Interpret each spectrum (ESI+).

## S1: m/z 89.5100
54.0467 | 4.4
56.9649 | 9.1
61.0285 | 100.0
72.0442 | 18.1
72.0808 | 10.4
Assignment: Unknown. Eluted at 242 s.

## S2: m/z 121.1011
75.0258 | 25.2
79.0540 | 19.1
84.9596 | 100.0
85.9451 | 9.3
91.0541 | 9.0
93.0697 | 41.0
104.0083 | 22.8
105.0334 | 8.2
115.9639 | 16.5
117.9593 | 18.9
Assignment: Ion formula probably C9H13+. Some main peaks are unassigned, so the spectrum may be mixed. Eluted at 242 s.

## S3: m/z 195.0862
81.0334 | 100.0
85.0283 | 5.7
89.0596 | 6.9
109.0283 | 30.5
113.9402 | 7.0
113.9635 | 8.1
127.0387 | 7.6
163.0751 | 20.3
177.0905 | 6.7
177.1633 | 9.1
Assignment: [M+H]+ of C7H14O6; a weak lead is Quebrachitol, COC1C(O)C(O)C(O)C(O)C1O or something close to it. Likely class: Organooxygen compounds. Eluted at 243 s.
Assigned peaks: 81.0334 C5H5O+ (C2H10O5 lost) | 85.0283 C4H5O2+ (C3H10O4 lost) | 89.0596 C4H9O2+ (C3H6O4 lost) | 109.0283 C6H5O2+ (CH10O4 lost) | 127.0387 C6H7O3+ (CH8O3 lost)
Structure candidates for C7H14O6 [M+H]+, most likely first: Quebrachitol, COC1C(O)C(O)C(O)C(O)C1O: 0.30 | none of these: 0.70

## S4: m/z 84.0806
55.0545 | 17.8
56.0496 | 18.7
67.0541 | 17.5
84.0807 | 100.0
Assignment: C5H10N+; most likely C5H9N as [M+H]+. No structure assigned. Eluted at 246 s.
Assigned peaks: 55.0545 C4H7+ (CH3N lost) | 56.0496 C3H6N+ (C2H4 lost) | 67.0541 C5H7+ (NH3 lost) | 84.0807 C5H10N+ (precursor)
Structure candidates for C5H9N [M+H]+, most likely first: 1,2,3,6-Tetrahydropyridine, C1=CCNCC1: 0.13 | 2-methyl-1-pyrroline, CC1=NCCC1: 0.03 | none of these: 0.84

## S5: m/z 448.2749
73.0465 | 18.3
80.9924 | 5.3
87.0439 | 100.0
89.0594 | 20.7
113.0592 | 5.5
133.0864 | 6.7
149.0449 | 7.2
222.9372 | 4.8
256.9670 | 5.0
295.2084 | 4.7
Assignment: Low-mass fragments fit 133.0864 C6H13O3+, 89.0594 C4H9O2+, 87.0439 C4H7O2+. Often a marker: 89.0594 (polyethylene glycol unit); isomers are possible. Eluted at 250 s.

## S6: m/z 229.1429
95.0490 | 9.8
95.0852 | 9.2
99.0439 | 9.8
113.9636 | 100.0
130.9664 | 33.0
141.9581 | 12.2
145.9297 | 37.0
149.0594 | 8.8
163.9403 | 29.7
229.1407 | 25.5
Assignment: Ion formula probably C12H21O4+. This ion alone may not settle the call. Some main peaks are unassigned, so the spectrum may be mixed. Eluted at 251 s.

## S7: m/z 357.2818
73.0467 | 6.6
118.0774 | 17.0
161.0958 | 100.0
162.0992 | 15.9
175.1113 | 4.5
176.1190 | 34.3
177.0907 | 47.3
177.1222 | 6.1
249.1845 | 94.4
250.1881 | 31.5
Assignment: Ion formula probably C20H38NO4+. What was isolated is the M+1 isotope of that ion. Eluted at 252 s.

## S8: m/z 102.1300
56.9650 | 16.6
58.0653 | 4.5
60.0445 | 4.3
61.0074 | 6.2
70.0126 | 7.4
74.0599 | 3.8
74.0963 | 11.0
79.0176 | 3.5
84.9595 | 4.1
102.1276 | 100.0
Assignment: C6H16N+; most likely C6H15N as [M+H]+. No structure assigned. Eluted at 258 s.

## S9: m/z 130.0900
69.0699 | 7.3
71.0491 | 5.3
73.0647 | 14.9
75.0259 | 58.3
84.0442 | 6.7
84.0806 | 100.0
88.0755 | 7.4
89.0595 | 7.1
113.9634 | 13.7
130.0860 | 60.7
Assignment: Unknown. Eluted at 263 s.

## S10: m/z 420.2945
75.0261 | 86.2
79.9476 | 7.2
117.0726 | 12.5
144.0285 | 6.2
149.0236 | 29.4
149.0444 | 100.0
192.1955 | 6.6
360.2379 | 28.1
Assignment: Tentative formulas, best first: C22H46NO2S2+ (score 0.26, explains 68%). Eluted at 264 s.

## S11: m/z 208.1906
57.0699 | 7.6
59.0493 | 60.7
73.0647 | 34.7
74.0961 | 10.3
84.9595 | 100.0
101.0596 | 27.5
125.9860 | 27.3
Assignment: Ion formula probably C10H26NO3+. This ion alone may not settle the call. Eluted at 272 s.
Assigned peaks: 57.0699 C4H9+ (C6H17NO3 lost) | 59.0493 C3H7O+ (C7H19NO2 lost) | 73.0647 C4H9O+ (C6H17NO2 lost) | 101.0596 C5H9O2+ (C5H17NO lost)

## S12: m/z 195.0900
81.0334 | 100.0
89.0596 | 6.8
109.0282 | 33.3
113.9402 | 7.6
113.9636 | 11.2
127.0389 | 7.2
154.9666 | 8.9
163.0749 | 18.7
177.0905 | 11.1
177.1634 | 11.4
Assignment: Low-mass fragments fit 89.0596 C4H9O2+. Eluted at 276 s.

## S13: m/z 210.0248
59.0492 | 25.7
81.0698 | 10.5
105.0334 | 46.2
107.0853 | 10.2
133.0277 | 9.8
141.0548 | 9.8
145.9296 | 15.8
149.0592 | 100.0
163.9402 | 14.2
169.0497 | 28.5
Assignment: Unassigned. Eluted at 289 s.

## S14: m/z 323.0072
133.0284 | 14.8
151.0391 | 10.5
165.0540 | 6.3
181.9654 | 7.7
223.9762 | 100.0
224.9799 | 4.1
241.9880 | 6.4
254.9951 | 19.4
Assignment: Tentative formulas, best first: C7H13N2NaO7PS+ (score 0.09, explains 97%). Eluted at 292 s.

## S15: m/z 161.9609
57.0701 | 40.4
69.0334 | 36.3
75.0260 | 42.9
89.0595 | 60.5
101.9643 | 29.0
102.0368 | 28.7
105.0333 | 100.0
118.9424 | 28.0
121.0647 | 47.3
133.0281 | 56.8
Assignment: Unassigned. Eluted at 297 s.

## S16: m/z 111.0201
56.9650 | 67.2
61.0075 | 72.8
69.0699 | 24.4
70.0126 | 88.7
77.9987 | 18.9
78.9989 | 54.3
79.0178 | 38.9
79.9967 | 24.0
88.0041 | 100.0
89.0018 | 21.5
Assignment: No confident match or formula. Eluted at 297 s.

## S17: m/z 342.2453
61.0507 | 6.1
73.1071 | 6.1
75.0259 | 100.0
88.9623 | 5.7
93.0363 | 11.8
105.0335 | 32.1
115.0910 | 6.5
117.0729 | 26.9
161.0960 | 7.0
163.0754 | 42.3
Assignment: Tentative formulas, best first: C19H36NO2S+ (score 0.32, explains 73%). Eluted at 301 s.

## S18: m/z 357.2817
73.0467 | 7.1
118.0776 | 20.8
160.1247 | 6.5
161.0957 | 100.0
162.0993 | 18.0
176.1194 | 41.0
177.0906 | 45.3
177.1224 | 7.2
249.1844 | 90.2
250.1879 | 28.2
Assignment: Ion formula probably C20H38NO4+. What was isolated is the M+1 isotope of that ion. Eluted at 302 s.

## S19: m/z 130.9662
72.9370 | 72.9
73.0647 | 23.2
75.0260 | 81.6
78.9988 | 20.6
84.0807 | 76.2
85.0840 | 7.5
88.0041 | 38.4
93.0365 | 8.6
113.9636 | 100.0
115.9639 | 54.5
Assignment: Likely iron adduct ion: FeC2H5NO2+. Eluted at 305 s.

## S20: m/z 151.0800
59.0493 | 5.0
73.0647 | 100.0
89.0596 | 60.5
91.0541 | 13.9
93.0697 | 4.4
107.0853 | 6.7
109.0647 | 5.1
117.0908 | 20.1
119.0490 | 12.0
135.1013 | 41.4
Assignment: Low-mass fragments fit 89.0596 C4H9O2+. Often a marker: 89.0596 (polyethylene glycol unit); isomers are possible. Eluted at 311 s.

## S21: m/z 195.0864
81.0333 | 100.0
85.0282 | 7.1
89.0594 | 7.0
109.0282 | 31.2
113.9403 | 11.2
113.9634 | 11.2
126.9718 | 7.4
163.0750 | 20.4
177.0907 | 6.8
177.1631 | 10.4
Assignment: [M+H]+ of C7H14O6; a weak lead is Quebrachitol, COC1C(O)C(O)C(O)C(O)C1O or something close to it. Likely class: Organooxygen compounds. Eluted at 312 s.
Assigned peaks: 81.0333 C5H5O+ (C2H10O5 lost) | 85.0282 C4H5O2+ (C3H10O4 lost) | 89.0594 C4H9O2+ (C3H6O4 lost) | 109.0282 C6H5O2+ (CH10O4 lost)
Structure candidates for C7H14O6 [M+H]+, most likely first: Quebrachitol, COC1C(O)C(O)C(O)C(O)C1O: 0.21 | none of these: 0.79

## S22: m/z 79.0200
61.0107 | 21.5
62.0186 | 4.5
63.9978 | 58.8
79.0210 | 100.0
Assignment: Ion formula C2H7OS+; adduct and structure open. Eluted at 316 s.
Assigned peaks: 61.0107 C2H5S+ (H2O lost) | 79.0210 C2H7OS+ (precursor)
Structure candidates for C2H6OS [M+H]+, most likely first: Dimethyl sulfoxide, C[S+](C)[O-]: 0.15 | 2-Mercaptoethanol, OCCS: 0.07 | methylsulfanyloxymethane, COSC: 0.04 | C=S(C)O: 0.04 | 1-sulfanylethanol, CC(O)S: 0.04 | none of these: 0.66

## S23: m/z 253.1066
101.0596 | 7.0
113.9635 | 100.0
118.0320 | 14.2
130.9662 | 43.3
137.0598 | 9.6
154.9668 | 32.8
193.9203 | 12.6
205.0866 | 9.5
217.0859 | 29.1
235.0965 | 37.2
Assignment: Precursor loses H2O to 235.0965, 2 H2O to 217.0859. Eluted at 317 s.

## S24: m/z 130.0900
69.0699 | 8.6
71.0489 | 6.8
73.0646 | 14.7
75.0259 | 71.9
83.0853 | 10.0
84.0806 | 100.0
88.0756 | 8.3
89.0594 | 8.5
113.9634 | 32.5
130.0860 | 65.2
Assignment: Unknown. Eluted at 318 s.

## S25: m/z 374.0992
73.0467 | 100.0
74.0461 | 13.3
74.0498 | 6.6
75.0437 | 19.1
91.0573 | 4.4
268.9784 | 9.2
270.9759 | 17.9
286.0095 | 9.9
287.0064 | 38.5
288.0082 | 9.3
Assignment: Reads as metal adduct ion. Eluted at 319 s.

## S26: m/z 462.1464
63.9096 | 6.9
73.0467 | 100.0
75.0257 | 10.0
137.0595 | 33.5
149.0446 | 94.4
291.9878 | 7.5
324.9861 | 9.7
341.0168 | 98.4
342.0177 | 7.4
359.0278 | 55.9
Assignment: Reads as siloxane background ion. Eluted at 326 s.

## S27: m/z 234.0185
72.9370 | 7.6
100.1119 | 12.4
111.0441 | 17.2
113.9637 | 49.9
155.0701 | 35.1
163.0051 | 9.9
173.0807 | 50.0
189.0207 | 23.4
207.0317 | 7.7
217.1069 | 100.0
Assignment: No confident match or formula. Eluted at 342 s.

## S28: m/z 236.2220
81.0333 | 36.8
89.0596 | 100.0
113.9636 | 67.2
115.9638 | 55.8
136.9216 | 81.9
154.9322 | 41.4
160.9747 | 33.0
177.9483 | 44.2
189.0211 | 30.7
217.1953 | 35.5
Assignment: Ion formula probably C12H30NO3+. The call may need more than this one scan. Some main peaks are unassigned, so the spectrum may be mixed. Eluted at 342 s.

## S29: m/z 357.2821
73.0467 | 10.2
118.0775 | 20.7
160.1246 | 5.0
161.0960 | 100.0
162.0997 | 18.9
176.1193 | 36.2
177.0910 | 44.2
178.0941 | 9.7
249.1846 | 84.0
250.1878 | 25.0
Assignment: Ion formula probably C20H38NO4+. What was isolated is the M+1 isotope of that ion. Eluted at 345 s.

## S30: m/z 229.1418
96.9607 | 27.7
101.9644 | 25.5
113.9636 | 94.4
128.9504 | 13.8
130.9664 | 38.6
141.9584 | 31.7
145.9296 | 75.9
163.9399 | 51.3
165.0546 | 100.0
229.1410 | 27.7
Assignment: Reads as inorganic or metal-containing ion. This scan alone may not settle the call. Eluted at 346 s.

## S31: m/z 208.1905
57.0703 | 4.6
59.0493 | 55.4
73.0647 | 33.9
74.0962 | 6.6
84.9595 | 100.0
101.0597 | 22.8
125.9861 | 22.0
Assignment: Ion formula probably C10H26NO3+. This ion alone may not settle the call. Some main peaks are unassigned, so the spectrum may be mixed. Eluted at 347 s.

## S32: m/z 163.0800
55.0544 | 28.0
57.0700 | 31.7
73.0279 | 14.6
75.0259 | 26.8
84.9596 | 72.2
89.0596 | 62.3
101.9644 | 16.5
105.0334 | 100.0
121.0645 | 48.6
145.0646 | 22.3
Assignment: Low-mass fragments fit 89.0596 C4H9O2+, 73.0279 C3H5O2+, 57.0700 C4H9+, 55.0544 C4H7+. Often a marker: 89.0596 (polyethylene glycol unit); isomers are possible. Eluted at 348 s.

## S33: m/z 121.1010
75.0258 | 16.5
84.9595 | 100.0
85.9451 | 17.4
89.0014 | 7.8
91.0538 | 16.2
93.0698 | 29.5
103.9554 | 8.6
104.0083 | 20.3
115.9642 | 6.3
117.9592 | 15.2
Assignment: Ion formula probably C9H13+. Some main peaks are unassigned, so the spectrum may be mixed. Eluted at 352 s.

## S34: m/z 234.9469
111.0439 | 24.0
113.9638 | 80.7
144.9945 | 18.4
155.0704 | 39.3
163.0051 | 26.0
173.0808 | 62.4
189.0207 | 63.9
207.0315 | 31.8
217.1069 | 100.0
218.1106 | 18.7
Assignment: Likely iron adduct ion: FeC4H7N2O4S+. Eluted at 353 s.

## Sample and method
The study covers: Bacteria, Fungi
Mass spectrometer: Q Exactive Plus
Method: reverse phase LC-MS/MS, Q Exactive Plus
Material: wood shavings extract
Extract: 50% methanol soak
Data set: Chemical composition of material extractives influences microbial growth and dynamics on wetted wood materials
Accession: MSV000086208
